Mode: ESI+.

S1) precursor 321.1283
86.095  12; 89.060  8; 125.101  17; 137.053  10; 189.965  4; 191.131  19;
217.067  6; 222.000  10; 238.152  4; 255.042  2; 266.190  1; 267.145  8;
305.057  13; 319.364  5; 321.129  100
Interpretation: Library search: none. Formula: undetermined. Low-mass fragments fit 89.060 C4H9O2+, 86.095 C5H12N+. Eluted at 1.3 min.

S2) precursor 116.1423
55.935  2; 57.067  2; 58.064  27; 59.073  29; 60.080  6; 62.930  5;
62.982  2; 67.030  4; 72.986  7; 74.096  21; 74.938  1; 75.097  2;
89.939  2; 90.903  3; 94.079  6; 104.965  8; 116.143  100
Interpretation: Ion formula C7H18N+; adduct and structure open. Class: Organonitrogen compounds. A better scan would help confirm this. Estimated probability 0.98. Eluted at 0.5 min.
Peaks:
116.143 = C7H18N+ (precursor)
74.096 = C4H12N+ (C3H6 lost)
60.080 = C3H10N+ (C4H8 lost)
58.064 = C3H8N+ (C4H10 lost)

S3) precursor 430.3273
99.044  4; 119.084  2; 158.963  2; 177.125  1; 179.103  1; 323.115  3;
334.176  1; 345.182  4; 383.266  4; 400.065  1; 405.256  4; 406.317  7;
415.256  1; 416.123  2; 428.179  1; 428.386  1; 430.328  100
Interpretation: Best ion formula, uncertain: C27H44NO3+. A better scan would help confirm this. Eluted at 1.6 min.

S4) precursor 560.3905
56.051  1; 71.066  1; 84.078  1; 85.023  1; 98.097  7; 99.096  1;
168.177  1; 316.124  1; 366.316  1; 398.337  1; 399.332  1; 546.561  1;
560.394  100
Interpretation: Best ion formula, uncertain: C33H54NO6+. Class: Steroids and steroid derivatives. Estimated probability 0.85. Eluted at 1.5 min.
Peaks:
560.394 = C33H54NO6+ (precursor)
366.316 = C26H40N+
98.097 = C6H12N+
56.051 = C3H6N+
Candidates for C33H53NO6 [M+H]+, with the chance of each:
gamma-Chaconine, CC1CCC2C(C)C3C(CC4C5CC=C6CC(OC7OC(CO)C(O)C(O)C7O)CCC6(C)C5CCC43C)N2C1 30%
something else 70%

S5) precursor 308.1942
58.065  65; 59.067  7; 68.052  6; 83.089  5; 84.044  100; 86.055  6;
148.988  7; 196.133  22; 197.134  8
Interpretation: Best ion formula, uncertain: C16H26N3O3+. Estimated probability 0.70. Eluted at 1.4 min.
Peaks:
196.133 = C11H18NO2+
84.044 = C4H6NO+
58.065 = C3H8N+

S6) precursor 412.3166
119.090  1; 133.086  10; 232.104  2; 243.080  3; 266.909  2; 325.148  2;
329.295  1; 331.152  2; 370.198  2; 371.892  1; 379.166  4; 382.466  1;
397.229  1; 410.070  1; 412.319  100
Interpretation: Best ion formula, uncertain: C27H42NO2+. A better scan would help confirm this. Eluted at 1.6 min.

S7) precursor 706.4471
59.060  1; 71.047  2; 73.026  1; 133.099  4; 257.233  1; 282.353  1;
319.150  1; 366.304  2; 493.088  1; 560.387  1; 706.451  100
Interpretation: Best ion formula, uncertain: C39H64NO10+. A better scan would help confirm this. Eluted at 1.4 min.

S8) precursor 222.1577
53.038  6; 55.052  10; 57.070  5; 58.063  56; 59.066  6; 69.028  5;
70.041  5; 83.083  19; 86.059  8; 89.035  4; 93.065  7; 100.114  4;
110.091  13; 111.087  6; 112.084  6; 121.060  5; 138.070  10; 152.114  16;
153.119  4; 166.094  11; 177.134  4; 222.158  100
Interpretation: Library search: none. Formula: undetermined. Low-mass fragments fit 86.059 C4H8NO+, 57.070 C4H9+. Eluted at 1.5 min.

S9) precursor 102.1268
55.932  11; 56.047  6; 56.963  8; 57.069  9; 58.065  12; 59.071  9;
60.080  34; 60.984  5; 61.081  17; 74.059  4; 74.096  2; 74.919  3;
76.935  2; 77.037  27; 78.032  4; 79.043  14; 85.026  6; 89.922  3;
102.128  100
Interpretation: Ion formula C6H16N+; adduct and structure open. A better scan would help confirm this. Eluted at 0.4 min.

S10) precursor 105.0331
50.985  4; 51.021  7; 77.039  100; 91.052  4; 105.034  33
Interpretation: Best ion formula, uncertain: C7H5O+. A better scan would help confirm this. Estimated probability 0.83. Eluted at 1.6 min.
Peaks:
105.034 = C7H5O+ (precursor)
77.039 = C6H5+ (CO lost)
Candidates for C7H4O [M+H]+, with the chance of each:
bicyclo[4.1.0]hepta-1,3,5-trien-7-one, O=c1c2ccccc12 11%
C#CC=CC#CC=O (in silico) 4%
something else 85%

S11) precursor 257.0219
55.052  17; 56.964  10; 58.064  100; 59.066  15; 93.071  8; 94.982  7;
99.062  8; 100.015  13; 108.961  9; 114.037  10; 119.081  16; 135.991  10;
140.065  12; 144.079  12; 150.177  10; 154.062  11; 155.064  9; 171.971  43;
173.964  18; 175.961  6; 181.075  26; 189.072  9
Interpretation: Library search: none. Formula: undetermined. Low-mass fragments fit 93.071 C7H9+. Eluted at 1.6 min.

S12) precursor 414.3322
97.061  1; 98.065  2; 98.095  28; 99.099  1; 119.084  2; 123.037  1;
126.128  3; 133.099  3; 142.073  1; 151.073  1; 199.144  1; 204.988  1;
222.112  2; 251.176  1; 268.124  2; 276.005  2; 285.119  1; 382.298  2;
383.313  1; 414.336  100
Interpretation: Best ion formula, uncertain: C27H44NO2+. A better scan would help confirm this. Estimated probability 0.84. Eluted at 1.5 min.
Peaks:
414.336 = C27H44NO2+ (precursor)
126.128 = C8H16N+
119.084 = C9H11+
98.095 = C6H12N+
Candidates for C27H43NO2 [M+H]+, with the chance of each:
Veralkamine, CC1CCC(C(C)C2(C)C3=CCC4C(CC=C5CC(O)CCC54C)C3CC2O)NC1 14%
Petiline, CC1CCC(C(C)C2CCC3C4CC(=O)C5CC(O)CCC5(C)C4CCC23C)=NC1 4%
something else 82%

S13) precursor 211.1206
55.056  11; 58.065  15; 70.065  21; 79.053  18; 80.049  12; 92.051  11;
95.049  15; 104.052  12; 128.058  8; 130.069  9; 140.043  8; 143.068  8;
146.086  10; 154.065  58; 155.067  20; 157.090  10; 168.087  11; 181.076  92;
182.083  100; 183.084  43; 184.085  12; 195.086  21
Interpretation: [M+H]+ of C14H14N2; best candidate, uncertain: 1-propyl-9H-pyrido[3,4-b]indole, CCCc1nccc2c1[nH]c1ccccc12. A better scan would help confirm this. Estimated probability 0.61. Eluted at 1.3 min.
Peaks:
181.076 = C12H9N2+ (C2H6 lost)
154.065 = C11H8N+ (C3H7N lost)
80.049 = C5H6N+
79.053 = C6H7+
70.065 = C4H8N+
58.065 = C3H8N+
Candidates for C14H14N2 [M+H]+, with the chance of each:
1-propyl-9H-pyrido[3,4-b]indole, CCCc1nccc2c1[nH]c1ccccc12 61%
something else 39%

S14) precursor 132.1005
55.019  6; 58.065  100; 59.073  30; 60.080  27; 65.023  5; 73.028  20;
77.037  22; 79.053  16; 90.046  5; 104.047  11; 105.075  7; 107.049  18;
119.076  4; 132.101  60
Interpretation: C6H14NO2+; most likely C6H13NO2 as [M+H]+. No structure assigned. Estimated probability 0.88. Eluted at 0.9 min.
Peaks:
132.101 = C6H14NO2+ (precursor)
79.053 = C6H7+ (2 H2O + NH3 lost)
73.028 = C3H5O2+ (C3H9N lost)
60.080 = C3H10N+ (C3H4O2 lost)
58.065 = C3H8N+ (C3H6O2 lost)
55.019 = C3H3O+ (C3H11NO lost)
Candidates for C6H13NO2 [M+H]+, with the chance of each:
Beta-alanine betaine, C[N+](C)(C)CCC(=O)[O-] 54%
something else 46%

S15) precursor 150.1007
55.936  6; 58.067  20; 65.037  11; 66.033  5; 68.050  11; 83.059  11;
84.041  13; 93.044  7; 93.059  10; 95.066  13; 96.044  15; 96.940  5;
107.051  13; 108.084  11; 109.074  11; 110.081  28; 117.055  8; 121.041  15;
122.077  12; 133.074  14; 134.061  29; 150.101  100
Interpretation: Best ion formula, uncertain: C8H12N3+. A better scan would help confirm this. Much of the strong signal is not assigned to this ion. Eluted at 0.5 min.

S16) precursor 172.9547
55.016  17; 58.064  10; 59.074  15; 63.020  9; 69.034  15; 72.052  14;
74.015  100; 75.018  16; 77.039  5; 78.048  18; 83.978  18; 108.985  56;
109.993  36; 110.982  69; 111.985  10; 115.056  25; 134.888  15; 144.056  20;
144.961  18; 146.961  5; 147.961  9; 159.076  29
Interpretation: Best ion formula, uncertain: C7H3Cl2O+. Possibly formed in the source. Much of the strong signal is not assigned to this ion. Eluted at 1.4 min.

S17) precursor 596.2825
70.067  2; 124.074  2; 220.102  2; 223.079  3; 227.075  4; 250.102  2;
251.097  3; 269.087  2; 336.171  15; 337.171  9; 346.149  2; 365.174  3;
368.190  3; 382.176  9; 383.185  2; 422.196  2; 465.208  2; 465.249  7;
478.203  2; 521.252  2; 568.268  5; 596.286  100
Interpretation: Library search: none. Ranked ion formulas (unconfirmed): C33H42NO9+, score 0.18. Neutral losses: C2H5NO2 to 521.252. Eluted at 1.6 min.

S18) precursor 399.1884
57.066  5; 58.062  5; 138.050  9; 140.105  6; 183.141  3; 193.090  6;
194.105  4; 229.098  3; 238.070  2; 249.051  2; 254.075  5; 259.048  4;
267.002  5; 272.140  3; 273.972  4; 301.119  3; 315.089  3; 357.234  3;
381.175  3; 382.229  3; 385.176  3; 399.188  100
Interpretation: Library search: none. Formula: undetermined. Neutral losses: H2O to 381.175. Eluted at 1.6 min.

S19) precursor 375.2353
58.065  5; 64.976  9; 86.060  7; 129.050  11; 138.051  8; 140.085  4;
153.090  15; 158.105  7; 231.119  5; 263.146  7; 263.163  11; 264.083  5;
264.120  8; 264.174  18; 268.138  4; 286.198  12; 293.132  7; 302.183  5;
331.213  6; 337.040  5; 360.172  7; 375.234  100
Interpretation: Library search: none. Formula: undetermined. Low-mass fragments fit 86.060 C4H8NO+, 58.065 C3H8N+. Eluted at 1.7 min.

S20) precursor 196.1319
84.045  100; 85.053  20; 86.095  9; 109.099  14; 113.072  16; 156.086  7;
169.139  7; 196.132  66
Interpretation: Best ion formula, uncertain: C11H18NO2+. Estimated probability 0.56. Eluted at 1.4 min.
Peaks:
196.132 = C11H18NO2+ (precursor)
86.095 = C5H12N+
84.045 = C4H6NO+

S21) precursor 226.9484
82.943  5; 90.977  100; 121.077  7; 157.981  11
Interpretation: Likely salt cluster ion: C3HO4F3Na3+. A better scan would help confirm this. Estimated probability 0.95. Eluted at 0.3 min.

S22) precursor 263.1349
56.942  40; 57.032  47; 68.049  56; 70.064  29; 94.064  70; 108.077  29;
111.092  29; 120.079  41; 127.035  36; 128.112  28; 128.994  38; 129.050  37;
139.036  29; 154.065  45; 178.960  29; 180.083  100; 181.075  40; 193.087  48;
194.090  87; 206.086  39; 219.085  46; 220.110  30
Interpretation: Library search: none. Formula: undetermined. Low-mass fragments fit 111.092 C6H11N2+, 70.064 C4H8N+. Eluted at 1.4 min.

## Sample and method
Organism or sample type: Antarctic bacteria
Mass spectrometer: Agilent QTOF
Treatment: sodium nitroprusside (SNP)
Medium: SCA
Data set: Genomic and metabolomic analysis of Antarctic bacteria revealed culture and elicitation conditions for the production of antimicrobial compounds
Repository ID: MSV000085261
